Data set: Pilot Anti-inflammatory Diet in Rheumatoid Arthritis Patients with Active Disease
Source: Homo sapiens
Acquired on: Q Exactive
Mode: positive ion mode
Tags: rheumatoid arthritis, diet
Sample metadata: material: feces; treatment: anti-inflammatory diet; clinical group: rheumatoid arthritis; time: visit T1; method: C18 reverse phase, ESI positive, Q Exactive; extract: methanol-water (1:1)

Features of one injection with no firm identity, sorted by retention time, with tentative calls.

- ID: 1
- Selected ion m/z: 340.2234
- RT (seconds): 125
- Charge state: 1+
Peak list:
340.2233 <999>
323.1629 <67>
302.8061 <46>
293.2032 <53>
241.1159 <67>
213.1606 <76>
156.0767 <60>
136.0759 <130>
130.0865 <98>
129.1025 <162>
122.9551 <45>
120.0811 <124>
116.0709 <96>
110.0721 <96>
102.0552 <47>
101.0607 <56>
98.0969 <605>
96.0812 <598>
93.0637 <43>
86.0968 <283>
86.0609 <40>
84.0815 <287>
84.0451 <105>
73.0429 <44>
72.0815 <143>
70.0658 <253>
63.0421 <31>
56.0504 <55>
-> Ion formula probably C17H30N3O4+. This scan alone may not settle the call.
Peak formulas, by exact mass: 340.2233 = C17H30N3O4+ precursor | 213.1606 = C11H21N2O2+ | 156.0767 = C6H10N3O2+ | 136.0759 = C8H10NO+ | 130.0865 = C6H12NO2+ | 129.1025 = C6H13N2O+ | 120.0811 = C8H10N+ | 116.0709 = C5H10NO2+ | 110.0721 = C5H8N3+ | 102.0552 = C4H8NO2+ | 101.0607 = C5H9O2+ | 98.0969 = C6H12N+ | 96.0812 = C6H10N+ | 86.0968 = C5H12N+ | 86.0609 = C4H8NO+ | 84.0815 = C5H10N+ | 84.0451 = C4H6NO+ | 72.0815 = C4H10N+ | 70.0658 = C4H8N+ | 56.0504 = C3H6N+

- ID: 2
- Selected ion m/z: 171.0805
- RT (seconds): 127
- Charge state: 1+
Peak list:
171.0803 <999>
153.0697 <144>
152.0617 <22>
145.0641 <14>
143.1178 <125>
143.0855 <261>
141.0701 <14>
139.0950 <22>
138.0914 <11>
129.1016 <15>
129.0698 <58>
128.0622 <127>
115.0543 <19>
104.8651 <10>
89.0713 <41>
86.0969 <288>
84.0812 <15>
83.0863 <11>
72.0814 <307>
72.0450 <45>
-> Neutral losses: H2O to 153.0697, CO to 143.0855, C2H2O to 129.0698. By mass alone: 143.0855 C11H11+, 129.0698 C10H9+, 115.0543 C9H7+.

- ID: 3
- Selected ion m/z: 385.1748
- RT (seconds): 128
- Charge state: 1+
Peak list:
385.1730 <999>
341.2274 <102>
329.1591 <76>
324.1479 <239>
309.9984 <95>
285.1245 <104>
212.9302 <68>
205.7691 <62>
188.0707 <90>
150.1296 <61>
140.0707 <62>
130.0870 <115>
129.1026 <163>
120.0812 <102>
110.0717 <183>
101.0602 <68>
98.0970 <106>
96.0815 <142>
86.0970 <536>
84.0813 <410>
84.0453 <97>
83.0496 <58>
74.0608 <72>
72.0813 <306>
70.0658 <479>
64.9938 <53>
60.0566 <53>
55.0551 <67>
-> Candidate ion formulas, none certain: C21H25N2O5+, score 0.43. By mass alone: 140.0707 C7H10NO2+, 130.0870 C6H12NO2+, 129.1026 C6H13N2O+, 120.0812 C8H10N+, 101.0602 C5H9O2+, 98.0970 C6H12N+, 96.0815 C6H10N+, 86.0970 C5H12N+, 84.0813 C5H10N+, 83.0496 C5H7O+, 74.0608 C3H8NO+, 72.0813 C4H10N+, 70.0658 C4H8N+.

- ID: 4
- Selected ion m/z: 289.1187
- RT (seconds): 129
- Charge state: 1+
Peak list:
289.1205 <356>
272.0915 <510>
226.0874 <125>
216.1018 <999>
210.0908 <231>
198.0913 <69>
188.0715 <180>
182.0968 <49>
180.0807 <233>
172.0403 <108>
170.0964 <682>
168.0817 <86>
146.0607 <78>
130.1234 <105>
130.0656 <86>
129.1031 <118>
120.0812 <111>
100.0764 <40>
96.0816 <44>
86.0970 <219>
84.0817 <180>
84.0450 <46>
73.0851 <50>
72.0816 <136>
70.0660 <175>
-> C15H17N2O4+; most likely C15H16N2O4 as [M+H]+. No structure assigned.
Candidates for C15H16N2O4 [M+H]+, with the chance of each: O=C(O)CCC1NC(C(=O)O)Cc2c1[nH]c1ccccc21: 27% | not listed: 73%
Peak formulas, by exact mass: 289.1205 = C15H17N2O4+ precursor | 272.0915 = C15H14NO4+ loss of NH3 | 226.0874 = C14H12NO2+ loss of CH5NO2 | 216.1018 = C13H14NO2+ loss of C2H3NO2 | 210.0908 = C14H12NO+ loss of CH5NO3 | 198.0913 = C13H12NO+ loss of C2H5NO3 | 188.0715 = C11H10NO2+ | 182.0968 = C13H12N+ | 180.0807 = C13H10N+ | 172.0403 = C10H6NO2+ | 170.0964 = C12H12N+ | 168.0817 = C12H10N+ | 146.0607 = C9H8NO+ | 130.0656 = C9H8N+ | 120.0812 = C8H10N+ | 100.0764 = C5H10NO+ | 96.0816 = C6H10N+ | 86.0970 = C5H12N+ | 84.0817 = C5H10N+ | 84.0450 = C4H6NO+ | 72.0816 = C4H10N+ | 70.0660 = C4H8N+

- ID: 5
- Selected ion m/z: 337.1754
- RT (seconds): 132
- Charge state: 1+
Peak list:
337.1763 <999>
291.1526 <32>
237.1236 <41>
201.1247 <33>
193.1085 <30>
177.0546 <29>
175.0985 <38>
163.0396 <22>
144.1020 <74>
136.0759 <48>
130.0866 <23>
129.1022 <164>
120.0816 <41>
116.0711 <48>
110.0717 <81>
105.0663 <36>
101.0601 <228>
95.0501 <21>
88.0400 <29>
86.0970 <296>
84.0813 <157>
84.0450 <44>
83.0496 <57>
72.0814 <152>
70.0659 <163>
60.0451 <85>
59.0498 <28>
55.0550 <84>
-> Ion formula probably C17H25N2O5+.
Peak formulas, by exact mass: 337.1763 = C17H25N2O5+ precursor | 237.1236 = C12H17N2O3+ | 201.1247 = C9H17N2O3+ | 177.0546 = C10H9O3+ | 175.0985 = C11H13NO+• | 163.0396 = C9H7O3+ | 144.1020 = C7H14NO2+ | 136.0759 = C8H10NO+ | 130.0866 = C6H12NO2+ | 129.1022 = C6H13N2O+ | 120.0816 = C8H10N+ | 116.0711 = C5H10NO2+ | 105.0663 = C3H9N2O2+ | 101.0601 = C5H9O2+ | 95.0501 = C6H7O+ | 88.0400 = C3H6NO2+ | 86.0970 = C5H12N+ | 84.0813 = C5H10N+ | 84.0450 = C4H6NO+ | 83.0496 = C5H7O+ | 72.0814 = C4H10N+ | 70.0659 = C4H8N+ | 60.0451 = C2H6NO+ | 59.0498 = C3H7O+ | 55.0550 = C4H7+

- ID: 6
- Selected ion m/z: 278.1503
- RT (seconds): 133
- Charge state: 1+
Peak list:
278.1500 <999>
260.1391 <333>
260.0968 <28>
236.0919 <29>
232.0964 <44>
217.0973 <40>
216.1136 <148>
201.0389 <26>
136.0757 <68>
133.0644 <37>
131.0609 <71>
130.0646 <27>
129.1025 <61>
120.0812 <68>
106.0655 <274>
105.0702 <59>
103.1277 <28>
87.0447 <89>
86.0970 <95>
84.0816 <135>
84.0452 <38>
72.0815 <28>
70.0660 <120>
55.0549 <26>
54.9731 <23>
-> Ion formula probably C14H20N3O3+.
Peak formulas, by exact mass: 278.1500 = C14H20N3O3+ precursor | 260.1391 = C14H18N3O2+ loss of H2O | 232.0964 = C13H14NO3+ loss of CH6N2 | 217.0973 = C12H13N2O2+ loss of C2H7NO | 216.1136 = C12H14N3O+ loss of C2H6O2 | 136.0757 = C8H10NO+ | 133.0644 = C9H9O+ | 131.0609 = C8H7N2+ | 130.0646 = C9H8N+ | 129.1025 = C6H13N2O+ | 120.0812 = C8H10N+ | 106.0655 = C7H8N+ | 105.0702 = C8H9+ | 87.0447 = C4H7O2+ | 86.0970 = C5H12N+ | 84.0816 = C5H10N+ | 84.0452 = C4H6NO+ | 72.0815 = C4H10N+ | 70.0660 = C4H8N+ | 55.0549 = C4H7+

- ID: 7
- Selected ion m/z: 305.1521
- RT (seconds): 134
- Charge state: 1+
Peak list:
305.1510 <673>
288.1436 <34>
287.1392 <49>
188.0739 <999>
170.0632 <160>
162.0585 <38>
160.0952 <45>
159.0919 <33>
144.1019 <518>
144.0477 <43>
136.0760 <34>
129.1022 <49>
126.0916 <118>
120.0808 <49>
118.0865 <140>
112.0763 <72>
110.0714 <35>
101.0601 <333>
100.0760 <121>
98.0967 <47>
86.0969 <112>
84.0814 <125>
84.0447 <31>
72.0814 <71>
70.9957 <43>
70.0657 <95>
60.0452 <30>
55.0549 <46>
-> Candidate ion formulas, none certain: C13H25N2O4S+, score 0.82. Top candidate: [M+H]+ of C13H24N2O4S. Under C13H25N2O4S+: fragments: 188.0739 C8H14NO2S+, 170.0632 C8H12NOS+, 144.1019 C7H14NO2+, 144.0477 C6H10NOS+, 129.1022 C6H13N2O+, 126.0916 C7H12NO+, 120.0808 C8H10N+, 118.0865 C5H12NO2+, 112.0763 C6H10NO+, 101.0601 C5H9O2+, 100.0760 C5H10NO+, 98.0967 C6H12N+, 86.0969 C5H12N+, 84.0814 C5H10N+, 72.0814 C4H10N+, 70.9957 C3H3S+, 70.0657 C4H8N+, 55.0549 C4H7+.

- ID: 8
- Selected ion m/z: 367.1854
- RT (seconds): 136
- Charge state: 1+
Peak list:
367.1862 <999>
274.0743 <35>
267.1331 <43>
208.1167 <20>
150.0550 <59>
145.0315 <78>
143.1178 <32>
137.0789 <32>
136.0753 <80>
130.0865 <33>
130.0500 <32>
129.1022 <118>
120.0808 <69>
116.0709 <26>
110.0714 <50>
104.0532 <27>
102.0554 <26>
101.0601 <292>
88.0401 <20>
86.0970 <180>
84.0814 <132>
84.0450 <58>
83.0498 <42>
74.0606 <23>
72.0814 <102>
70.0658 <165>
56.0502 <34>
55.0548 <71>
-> Ion formula probably C18H27N2O6+. Another ion of the same compound would help confirm this.
Peak formulas, by exact mass: 367.1862 = C18H27N2O6+ precursor | 267.1331 = C13H19N2O4+ | 150.0550 = C8H8NO2+ | 143.1178 = C7H15N2O+ | 136.0753 = C8H10NO+ | 130.0865 = C6H12NO2+ | 130.0500 = C5H8NO3+ | 129.1022 = C6H13N2O+ | 120.0808 = C8H10N+ | 116.0709 = C5H10NO2+ | 102.0554 = C4H8NO2+ | 101.0601 = C5H9O2+ | 88.0401 = C3H6NO2+ | 86.0970 = C5H12N+ | 84.0814 = C5H10N+ | 84.0450 = C4H6NO+ | 83.0498 = C5H7O+ | 74.0606 = C3H8NO+ | 72.0814 = C4H10N+ | 70.0658 = C4H8N+ | 56.0502 = C3H6N+ | 55.0548 = C4H7+

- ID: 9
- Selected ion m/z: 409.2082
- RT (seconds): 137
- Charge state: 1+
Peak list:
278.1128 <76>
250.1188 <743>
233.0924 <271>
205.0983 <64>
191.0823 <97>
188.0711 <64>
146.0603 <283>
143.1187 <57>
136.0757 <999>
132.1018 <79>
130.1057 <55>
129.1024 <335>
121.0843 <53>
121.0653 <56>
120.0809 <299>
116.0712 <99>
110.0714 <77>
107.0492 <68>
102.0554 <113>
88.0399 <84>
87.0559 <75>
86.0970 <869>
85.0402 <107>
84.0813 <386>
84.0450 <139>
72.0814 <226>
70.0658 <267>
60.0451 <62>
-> C19H29N4O6+; most likely C19H28N4O6 as [M+H]+. No structure assigned.
Candidates for C19H28N4O6 [M+H]+, with the chance of each: Asn-Tyr-Ile, CCC(C)C(NC(=O)C(Cc1ccc(O)cc1)NC(=O)C(N)CC(N)=O)C(=O)O: 10% | Asn-Tyr-Leu, CC(C)CC(NC(=O)C(Cc1ccc(O)cc1)NC(=O)C(N)CC(N)=O)C(=O)O: 7% | not listed: 83%
Peak formulas, by exact mass: 278.1128 = C13H16N3O4+ | 250.1188 = C12H16N3O3+ | 233.0924 = C12H13N2O3+ | 205.0983 = C11H13N2O2+ | 191.0823 = C10H11N2O2+ | 188.0711 = C11H10NO2+ | 146.0603 = C9H8NO+ | 143.1187 = C7H15N2O+ | 136.0757 = C8H10NO+ | 132.1018 = C6H14NO2+ | 129.1024 = C6H13N2O+ | 121.0653 = C8H9O+ | 120.0809 = C8H10N+ | 116.0712 = C5H10NO2+ | 110.0714 = C5H8N3+ | 107.0492 = C7H7O+ | 102.0554 = C4H8NO2+ | 88.0399 = C3H6NO2+ | 87.0559 = C3H7N2O+ | 86.0970 = C5H12N+ | 85.0402 = C3H5N2O+ | 84.0813 = C5H10N+ | 84.0450 = C4H6NO+ | 72.0814 = C4H10N+ | 70.0658 = C4H8N+ | 60.0451 = C2H6NO+

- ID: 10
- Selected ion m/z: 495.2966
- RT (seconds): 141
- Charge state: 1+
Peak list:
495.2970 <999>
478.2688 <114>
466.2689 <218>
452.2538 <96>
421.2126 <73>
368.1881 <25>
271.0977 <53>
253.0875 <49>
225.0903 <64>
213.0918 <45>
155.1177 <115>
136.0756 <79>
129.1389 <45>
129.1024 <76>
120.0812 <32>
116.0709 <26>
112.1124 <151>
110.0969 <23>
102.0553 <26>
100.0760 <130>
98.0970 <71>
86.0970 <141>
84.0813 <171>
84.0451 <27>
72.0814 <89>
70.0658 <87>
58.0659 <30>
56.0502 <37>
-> C28H39N4O4+; most likely C28H38N4O4 as [M+H]+. No structure assigned.
Candidates for C28H38N4O4 [M+H]+, with the chance of each: O=C1CC2NCCCNCCCCN(CCCN1)C(=O)CCc1ccc(O)c(c1)Oc1ccc2cc1 (in silico): 17% | not listed: 83%
Peak formulas, by exact mass: 495.2970 = C28H39N4O4+ precursor | 478.2688 = C28H36N3O4+ loss of NH3 | 466.2689 = C27H36N3O4+ loss of CH3N | 452.2538 = C26H34N3O4+ loss of C2H5N | 421.2126 = C25H29N2O4+ loss of C3H10N2 | 368.1881 = C25H24N2O+• | 225.0903 = C13H11N3O+• | 213.0918 = C14H13O2+ | 155.1177 = C8H15N2O+ | 136.0756 = C8H10NO+ | 129.1389 = C7H17N2+ | 129.1024 = C6H13N2O+ | 120.0812 = C8H10N+ | 116.0709 = C5H10NO2+ | 112.1124 = C7H14N+ | 110.0969 = C7H12N+ | 102.0553 = C4H8NO2+ | 100.0760 = C5H10NO+ | 98.0970 = C6H12N+ | 86.0970 = C5H12N+ | 84.0813 = C5H10N+ | 84.0451 = C4H6NO+ | 72.0814 = C4H10N+ | 70.0658 = C4H8N+ | 58.0659 = C3H8N+ | 56.0502 = C3H6N+

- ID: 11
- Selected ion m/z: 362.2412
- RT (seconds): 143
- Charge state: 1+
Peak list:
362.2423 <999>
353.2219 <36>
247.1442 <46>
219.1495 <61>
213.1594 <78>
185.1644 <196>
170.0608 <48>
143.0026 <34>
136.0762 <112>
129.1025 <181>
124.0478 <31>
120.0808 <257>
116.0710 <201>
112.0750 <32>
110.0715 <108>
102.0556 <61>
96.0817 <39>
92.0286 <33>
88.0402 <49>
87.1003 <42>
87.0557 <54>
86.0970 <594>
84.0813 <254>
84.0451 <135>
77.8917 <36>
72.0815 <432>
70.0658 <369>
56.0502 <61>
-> Ion formula probably C18H33N3NaO3+. Another ion of the same compound would help confirm this.
Peak formulas, by exact mass: 362.2423 = C18H33N3NaO3+ precursor | 219.1495 = C13H19N2O+ | 213.1594 = C11H21N2O2+ | 185.1644 = C10H21N2O+ | 170.0608 = C11H8NO+ | 136.0762 = C8H10NO+ | 129.1025 = C6H13N2O+ | 124.0478 = C3H7N3NaO+ | 120.0808 = C8H10N+ | 116.0710 = C5H10NO2+ | 110.0715 = C5H8N3+ | 102.0556 = C4H8NO2+ | 96.0817 = C6H10N+ | 88.0402 = C3H6NO2+ | 87.0557 = C3H7N2O+ | 86.0970 = C5H12N+ | 84.0813 = C5H10N+ | 84.0451 = C4H6NO+ | 72.0815 = C4H10N+ | 70.0658 = C4H8N+ | 56.0502 = C3H6N+

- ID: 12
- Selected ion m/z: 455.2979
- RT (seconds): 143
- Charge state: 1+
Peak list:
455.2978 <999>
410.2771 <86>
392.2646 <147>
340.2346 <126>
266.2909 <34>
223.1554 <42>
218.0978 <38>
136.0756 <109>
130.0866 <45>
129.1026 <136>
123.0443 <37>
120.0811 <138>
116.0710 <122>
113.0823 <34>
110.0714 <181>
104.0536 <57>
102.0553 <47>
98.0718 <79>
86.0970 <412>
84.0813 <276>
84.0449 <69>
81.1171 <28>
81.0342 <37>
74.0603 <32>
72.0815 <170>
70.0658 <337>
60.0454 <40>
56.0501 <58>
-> Neutral losses: CH3NO to 410.2771. By mass alone: 130.0866 C6H12NO2+, 129.1026 C6H13N2O+, 123.0443 C7H7O2+, 120.0811 C8H10N+, 116.0710 C5H10NO2+, 113.0823 C4H9N4+, 110.0714 C5H8N3+, 102.0553 C4H8NO2+, 86.0970 C5H12N+, 84.0813 C5H10N+, 84.0449 C4H6NO+, 81.0342 C5H5O+, 74.0603 C3H8NO+, 72.0815 C4H10N+, 70.0658 C4H8N+, 56.0501 C3H6N+.

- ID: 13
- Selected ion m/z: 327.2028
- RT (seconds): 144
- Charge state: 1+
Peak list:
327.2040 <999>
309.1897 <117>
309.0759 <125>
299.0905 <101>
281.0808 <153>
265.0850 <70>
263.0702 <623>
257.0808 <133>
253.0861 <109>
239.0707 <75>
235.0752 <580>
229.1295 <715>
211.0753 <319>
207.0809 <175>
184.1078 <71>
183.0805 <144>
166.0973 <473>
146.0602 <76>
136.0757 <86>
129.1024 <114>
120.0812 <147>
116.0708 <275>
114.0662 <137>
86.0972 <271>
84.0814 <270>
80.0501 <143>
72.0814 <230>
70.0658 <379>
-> C15H27N4O4+; most likely C15H26N4O4 as [M+H]+. No structure assigned. Class: Carboxylic acids and derivatives. This scan alone may not settle the call.
Peak formulas, by exact mass: 327.2040 = C15H27N4O4+ precursor | 229.1295 = C9H17N4O3+ loss of C6H10O | 184.1078 = C8H14N3O2+ | 183.0805 = C13H11O+ | 166.0973 = C8H12N3O+ | 146.0602 = C9H8NO+ | 136.0757 = C8H10NO+ | 129.1024 = C6H13N2O+ | 120.0812 = C8H10N+ | 116.0708 = C5H10NO2+ | 114.0662 = C4H8N3O+ | 86.0972 = C5H12N+ | 84.0814 = C5H10N+ | 80.0501 = C5H6N+ | 72.0814 = C4H10N+ | 70.0658 = C4H8N+

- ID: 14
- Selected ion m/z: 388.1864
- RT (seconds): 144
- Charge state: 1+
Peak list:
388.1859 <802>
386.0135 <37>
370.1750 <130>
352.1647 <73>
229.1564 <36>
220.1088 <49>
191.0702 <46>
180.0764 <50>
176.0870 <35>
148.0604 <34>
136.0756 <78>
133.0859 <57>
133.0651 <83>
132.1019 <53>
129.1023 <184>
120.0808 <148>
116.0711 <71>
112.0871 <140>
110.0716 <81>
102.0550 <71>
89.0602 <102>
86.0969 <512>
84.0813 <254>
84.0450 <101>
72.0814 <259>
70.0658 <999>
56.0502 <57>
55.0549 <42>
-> Candidate ion formulas, none certain: C20H26N3O5+, score 0.90. Top candidate: [M+H]+ of C20H25N3O5. Under C20H26N3O5+: fragments: 370.1750 C20H24N3O4+, 352.1647 C20H22N3O3+, 220.1088 C11H14N3O2+, 191.0702 C11H11O3+, 180.0764 C8H10N3O2+, 136.0756 C8H10NO+, 133.0651 C9H9O+, 132.1019 C6H14NO2+, 129.1023 C6H13N2O+, 120.0808 C8H10N+, 116.0711 C5H10NO2+, 112.0871 C5H10N3+, 110.0716 C5H8N3+, 102.0550 C4H8NO2+, 86.0969 C5H12N+, 84.0813 C5H10N+, 84.0450 C4H6NO+, 72.0814 C4H10N+, 70.0658 C4H8N+, 56.0502 C3H6N+, 55.0549 C4H7+.

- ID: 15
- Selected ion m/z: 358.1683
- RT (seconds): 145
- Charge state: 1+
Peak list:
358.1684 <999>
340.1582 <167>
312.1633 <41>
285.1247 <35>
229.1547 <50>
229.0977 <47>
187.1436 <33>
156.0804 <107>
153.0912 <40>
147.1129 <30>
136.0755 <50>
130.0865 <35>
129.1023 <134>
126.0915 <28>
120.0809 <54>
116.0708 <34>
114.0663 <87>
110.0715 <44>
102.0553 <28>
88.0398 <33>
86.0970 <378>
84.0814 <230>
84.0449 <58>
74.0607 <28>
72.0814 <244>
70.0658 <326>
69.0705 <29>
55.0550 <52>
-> Neutral losses: H2O to 340.1582, CH2O2 to 312.1633. By mass alone: 156.0804 C11H10N+, 147.1129 C6H15N2O2+, 130.0865 C6H12NO2+, 129.1023 C6H13N2O+, 126.0915 C7H12NO+, 120.0809 C8H10N+, 116.0708 C5H10NO2+, 114.0663 C4H8N3O+, 110.0715 C5H8N3+, 102.0553 C4H8NO2+, 88.0398 C3H6NO2+, 86.0970 C5H12N+, 84.0814 C5H10N+, 84.0449 C4H6NO+, 74.0607 C3H8NO+, 72.0814 C4H10N+, 70.0658 C4H8N+, 69.0705 C5H9+, 55.0550 C4H7+.

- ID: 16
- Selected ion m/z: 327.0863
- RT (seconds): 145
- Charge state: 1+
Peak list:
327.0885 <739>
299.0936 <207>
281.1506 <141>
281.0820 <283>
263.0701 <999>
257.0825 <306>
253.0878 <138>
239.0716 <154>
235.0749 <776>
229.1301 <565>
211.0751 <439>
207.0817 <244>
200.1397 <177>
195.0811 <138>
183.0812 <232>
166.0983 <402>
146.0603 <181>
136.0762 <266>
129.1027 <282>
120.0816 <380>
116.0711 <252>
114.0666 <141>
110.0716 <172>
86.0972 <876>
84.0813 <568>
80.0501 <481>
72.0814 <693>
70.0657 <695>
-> Neutral losses: CH2O2 to 281.0820, CH2O2 + H2O to 263.0701, C2H2O3 to 253.0878. By mass alone: 136.0762 C8H10NO+, 129.1027 C6H13N2O+, 120.0816 C8H10N+, 116.0711 C5H10NO2+, 114.0666 C4H8N3O+, 110.0716 C5H8N3+, 86.0972 C5H12N+, 84.0813 C5H10N+, 80.0501 C5H6N+, 72.0814 C4H10N+, 70.0657 C4H8N+.

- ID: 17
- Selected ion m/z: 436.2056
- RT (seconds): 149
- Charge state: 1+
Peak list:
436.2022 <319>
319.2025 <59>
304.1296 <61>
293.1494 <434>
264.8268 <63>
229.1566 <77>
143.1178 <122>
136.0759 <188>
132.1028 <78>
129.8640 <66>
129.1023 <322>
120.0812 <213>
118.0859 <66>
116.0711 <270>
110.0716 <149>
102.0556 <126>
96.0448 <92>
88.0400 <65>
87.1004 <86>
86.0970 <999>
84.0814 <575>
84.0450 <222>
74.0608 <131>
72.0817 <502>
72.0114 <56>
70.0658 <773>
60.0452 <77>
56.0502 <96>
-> By mass alone: 136.0759 C8H10NO+, 132.1028 C6H14NO2+, 129.1023 C6H13N2O+, 120.0812 C8H10N+, 118.0859 C5H12NO2+, 116.0711 C5H10NO2+, 110.0716 C5H8N3+, 102.0556 C4H8NO2+, 96.0448 C5H6NO+, 88.0400 C3H6NO2+, 86.0970 C5H12N+, 84.0814 C5H10N+, 84.0450 C4H6NO+, 74.0608 C3H8NO+, 70.0658 C4H8N+, 60.0452 C2H6NO+, 56.0502 C3H6N+.

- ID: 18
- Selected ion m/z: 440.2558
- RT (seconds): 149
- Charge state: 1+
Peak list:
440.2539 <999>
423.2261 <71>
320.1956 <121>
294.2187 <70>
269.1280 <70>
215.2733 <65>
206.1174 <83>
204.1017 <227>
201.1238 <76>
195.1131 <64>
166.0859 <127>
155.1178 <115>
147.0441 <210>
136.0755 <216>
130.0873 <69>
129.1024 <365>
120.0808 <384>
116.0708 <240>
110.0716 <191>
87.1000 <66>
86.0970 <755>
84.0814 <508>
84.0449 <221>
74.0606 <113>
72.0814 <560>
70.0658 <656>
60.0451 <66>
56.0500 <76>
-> Candidate ion formulas, none certain: C25H34N3O4+, score 0.20; C22H38N3O4S+, score 0.13. By mass alone: 129.1024 C6H13N2O+, 120.0808 C8H10N+, 116.0708 C5H10NO2+, 110.0716 C5H8N3+, 86.0970 C5H12N+, 84.0814 C5H10N+, 84.0449 C4H6NO+, 74.0606 C3H8NO+, 72.0814 C4H10N+, 70.0658 C4H8N+, 60.0451 C2H6NO+, 56.0500 C3H6N+.

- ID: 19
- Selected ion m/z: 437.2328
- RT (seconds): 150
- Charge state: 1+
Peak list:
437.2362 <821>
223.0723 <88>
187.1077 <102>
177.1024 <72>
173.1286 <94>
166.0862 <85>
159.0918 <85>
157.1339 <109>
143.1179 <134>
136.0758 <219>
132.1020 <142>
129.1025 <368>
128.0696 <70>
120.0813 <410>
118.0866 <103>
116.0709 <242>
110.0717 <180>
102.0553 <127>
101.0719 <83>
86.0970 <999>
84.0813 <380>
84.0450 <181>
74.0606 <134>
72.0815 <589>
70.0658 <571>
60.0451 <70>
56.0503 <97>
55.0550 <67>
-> Candidate ion formulas, none certain: C20H33N6O3S+, score 0.08. By mass alone: 173.1286 C8H17N2O2+, 159.0918 C10H11N2+, 157.1339 C8H17N2O+, 143.1179 C7H15N2O+, 136.0758 C8H10NO+, 132.1020 C6H14NO2+, 129.1025 C6H13N2O+, 120.0813 C8H10N+, 118.0866 C5H12NO2+, 116.0709 C5H10NO2+, 102.0553 C4H8NO2+, 86.0970 C5H12N+, 84.0813 C5H10N+, 84.0450 C4H6NO+, 74.0606 C3H8NO+, 72.0815 C4H10N+, 70.0658 C4H8N+, 60.0451 C2H6NO+, 55.0550 C4H7+.
